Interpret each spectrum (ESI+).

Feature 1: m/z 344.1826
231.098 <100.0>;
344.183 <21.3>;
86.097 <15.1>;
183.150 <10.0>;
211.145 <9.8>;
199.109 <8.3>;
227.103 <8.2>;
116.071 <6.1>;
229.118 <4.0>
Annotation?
[M+H]+ of C15H25N3O6; a weak lead is Ile-Pro-Asp, CCC(C)C(N)C(=O)N1CCCC1C(=O)NC(CC(=O)O)C(=O)O or something close to it. RT 0.9 min.
Structure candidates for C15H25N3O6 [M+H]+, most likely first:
- Ile-Pro-Asp, CCC(C)C(N)C(=O)N1CCCC1C(=O)NC(CC(=O)O)C(=O)O, p=0.16
- Leu-Pro-Asp, CC(C)CC(N)C(=O)N1CCCC1C(=O)NC(CC(=O)O)C(=O)O, p=0.14
- something else, p=0.70
Fragment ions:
- 86.097 = C5H12N+
- 116.071 = C5H10NO2+
- 183.150 = C10H19N2O+
- 199.109 = C9H15N2O3+
- 211.145 = C11H19N2O2+
- 227.103 = C10H15N2O4+
- 229.118 = C10H17N2O4+
- 231.098 = C9H15N2O5+
- 344.183 = C15H26N3O6+ precursor

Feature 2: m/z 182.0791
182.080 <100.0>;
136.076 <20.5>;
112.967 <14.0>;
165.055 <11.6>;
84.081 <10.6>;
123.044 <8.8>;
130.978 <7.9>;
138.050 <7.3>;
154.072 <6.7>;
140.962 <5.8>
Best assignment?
Best ion formula, uncertain: C7H13NNaO3+. This scan alone may not settle the call. RT 1.0 min.

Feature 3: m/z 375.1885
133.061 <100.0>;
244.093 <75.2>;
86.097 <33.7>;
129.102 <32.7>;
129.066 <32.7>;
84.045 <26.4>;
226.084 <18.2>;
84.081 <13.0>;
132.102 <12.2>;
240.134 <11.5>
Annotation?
[M+H]+ of C15H26N4O7; a weak lead is Asp-Gln-Ile, CCC(C)C(NC(=O)C(CCC(N)=O)NC(=O)C(N)CC(=O)O)C(=O)O or something close to it. RT 1.0 min.
Fragment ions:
- 84.045 = C4H6NO+
- 84.081 = C5H10N+
- 86.097 = C5H12N+
- 129.066 = C5H9N2O2+
- 129.102 = C6H13N2O+
- 132.102 = C6H14NO2+
- 133.061 = C4H9N2O3+
- 226.084 = C11H14O5+•
- 240.134 = C11H18N3O3+
- 244.093 = C9H14N3O5+

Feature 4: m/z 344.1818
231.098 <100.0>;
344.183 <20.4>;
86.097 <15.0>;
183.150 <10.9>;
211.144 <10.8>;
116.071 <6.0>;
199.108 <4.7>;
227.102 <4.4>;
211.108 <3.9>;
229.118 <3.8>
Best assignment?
[M+H]+ of C15H25N3O6; a weak lead is Ile-Pro-Asp, CCC(C)C(N)C(=O)N1CCCC1C(=O)NC(CC(=O)O)C(=O)O or something close to it. RT 1.0 min.
Structure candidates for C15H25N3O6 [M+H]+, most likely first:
- Ile-Pro-Asp, CCC(C)C(N)C(=O)N1CCCC1C(=O)NC(CC(=O)O)C(=O)O, p=0.16
- Leu-Pro-Asp, CC(C)CC(N)C(=O)N1CCCC1C(=O)NC(CC(=O)O)C(=O)O, p=0.14
- something else, p=0.70
Fragment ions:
- 86.097 = C5H12N+
- 116.071 = C5H10NO2+
- 183.150 = C10H19N2O+
- 199.108 = C9H15N2O3+
- 211.144 = C11H19N2O2+
- 227.102 = C10H15N2O4+
- 231.098 = C9H15N2O5+
- 344.183 = C15H26N3O6+ precursor

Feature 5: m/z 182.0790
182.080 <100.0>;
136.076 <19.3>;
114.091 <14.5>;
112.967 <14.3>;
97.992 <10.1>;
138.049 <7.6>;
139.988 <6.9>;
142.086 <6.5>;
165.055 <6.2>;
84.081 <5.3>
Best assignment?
Best ion formula, uncertain: C7H13NNaO3+. This scan alone may not settle the call. RT 1.0 min.

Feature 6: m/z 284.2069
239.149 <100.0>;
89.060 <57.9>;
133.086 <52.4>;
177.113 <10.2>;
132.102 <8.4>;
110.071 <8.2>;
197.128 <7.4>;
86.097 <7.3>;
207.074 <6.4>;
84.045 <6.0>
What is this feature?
[M+NH4]+ of C12H26O6; best candidate, uncertain: 3,6,9,12,15-Pentaoxaheptadecan-1-ol, CCOCCOCCOCCOCCOCCO. Likely class: Organooxygen compounds. RT 1.1 min.
Structure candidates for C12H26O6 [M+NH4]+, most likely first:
- 3,6,9,12,15-Pentaoxaheptadecan-1-ol, CCOCCOCCOCCOCCOCCO, p=0.52
- something else, p=0.48
Fragment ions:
- 89.060 = C4H9O2+
- 133.086 = C6H13O3+
- 239.149 = C10H23O6+ loss of C2H7N

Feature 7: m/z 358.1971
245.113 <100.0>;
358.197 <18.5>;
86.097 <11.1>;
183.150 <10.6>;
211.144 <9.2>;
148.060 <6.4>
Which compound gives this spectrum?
[M+H]+ of C16H27N3O6; a weak lead is Ile-Pro-Glu, CCC(C)C(N)C(=O)N1CCCC1C(=O)NC(CCC(=O)O)C(=O)O or something close to it. RT 1.1 min.
Structure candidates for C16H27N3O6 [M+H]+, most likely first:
- Ile-Pro-Glu, CCC(C)C(N)C(=O)N1CCCC1C(=O)NC(CCC(=O)O)C(=O)O, p=0.23
- Leu-Pro-Glu, CC(C)CC(N)C(=O)N1CCCC1C(=O)NC(CCC(=O)O)C(=O)O, p=0.17
- something else, p=0.60
Fragment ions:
- 86.097 = C5H12N+
- 148.060 = C5H10NO4+
- 183.150 = C10H19N2O+
- 211.144 = C11H19N2O2+
- 245.113 = C10H17N2O5+
- 358.197 = C16H28N3O6+ precursor

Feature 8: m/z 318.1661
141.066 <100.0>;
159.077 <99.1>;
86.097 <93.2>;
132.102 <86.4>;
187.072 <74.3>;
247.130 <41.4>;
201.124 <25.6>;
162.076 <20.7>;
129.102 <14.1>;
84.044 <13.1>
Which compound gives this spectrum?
[M+H]+ of C13H23N3O6; a weak lead is Gly-Glu-Leu, CC(C)CC(NC(=O)C(CCC(=O)O)NC(=O)CN)C(=O)O or something close to it. Likely class: Carboxylic acids and derivatives. RT 1.1 min.
Structure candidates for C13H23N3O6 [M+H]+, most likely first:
- Gly-Glu-Leu, CC(C)CC(NC(=O)C(CCC(=O)O)NC(=O)CN)C(=O)O, p=0.33
- Gly-Glu-Ile, CCC(C)C(NC(=O)C(CCC(=O)O)NC(=O)CN)C(=O)O, p=0.09
- something else, p=0.58
Fragment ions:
- 84.044 = C4H6NO+
- 86.097 = C5H12N+
- 129.102 = C6H13N2O+
- 132.102 = C6H14NO2+
- 141.066 = C6H9N2O2+
- 159.077 = C6H11N2O3+
- 162.076 = C6H12NO4+
- 187.072 = C7H11N2O4+
- 201.124 = C9H17N2O3+
- 247.130 = C10H19N2O5+ loss of C3H5NO

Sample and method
Organism: Bacillus subtilis
Acquired on: Q Exactive
Title: Bacillus-Fungus interaction IV
